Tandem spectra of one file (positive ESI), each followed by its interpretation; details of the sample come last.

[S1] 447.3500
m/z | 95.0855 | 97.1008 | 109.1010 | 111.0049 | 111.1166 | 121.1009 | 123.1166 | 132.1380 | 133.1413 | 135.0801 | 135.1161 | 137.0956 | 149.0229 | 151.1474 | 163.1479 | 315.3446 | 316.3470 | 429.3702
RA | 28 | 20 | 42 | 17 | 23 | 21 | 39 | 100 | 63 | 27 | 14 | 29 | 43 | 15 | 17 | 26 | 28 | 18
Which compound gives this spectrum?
Fragments with one fitting formula: 163.1479 C12H19+, 151.1474 C11H19+, 135.1161 C10H15+, 132.1380 C7H18NO+, 123.1166 C9H15+, 121.1009 C9H13+, 111.1166 C8H15+, 109.1010 C8H13+, 97.1008 C7H13+, 95.0855 C7H11+. Retention 2775 s.

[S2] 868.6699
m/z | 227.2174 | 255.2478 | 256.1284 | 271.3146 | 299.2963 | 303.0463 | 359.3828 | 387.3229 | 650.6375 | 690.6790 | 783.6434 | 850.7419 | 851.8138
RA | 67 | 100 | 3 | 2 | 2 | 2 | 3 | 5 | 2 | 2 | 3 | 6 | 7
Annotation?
The ion is C46H94NO13+. A better scan would help confirm this. Some main peaks are unassigned, so the spectrum may be mixed. Retention 2765 s.

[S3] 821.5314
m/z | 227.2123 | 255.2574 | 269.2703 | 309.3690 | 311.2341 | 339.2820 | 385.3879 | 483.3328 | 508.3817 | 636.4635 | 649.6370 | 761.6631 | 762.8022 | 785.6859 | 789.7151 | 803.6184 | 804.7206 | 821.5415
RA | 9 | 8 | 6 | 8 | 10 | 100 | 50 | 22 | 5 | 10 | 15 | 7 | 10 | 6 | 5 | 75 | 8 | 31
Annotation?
Ion formula probably C46H78O10P+. Retention 2775 s.

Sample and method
Organism or sample type: Homo sapiens
Acquired on: LTQ Orbitrap Velos
Treatment: icMERS-CoV infection
Method: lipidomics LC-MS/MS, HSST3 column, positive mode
Material: primary lung fibroblasts
Time: 24 h
Study: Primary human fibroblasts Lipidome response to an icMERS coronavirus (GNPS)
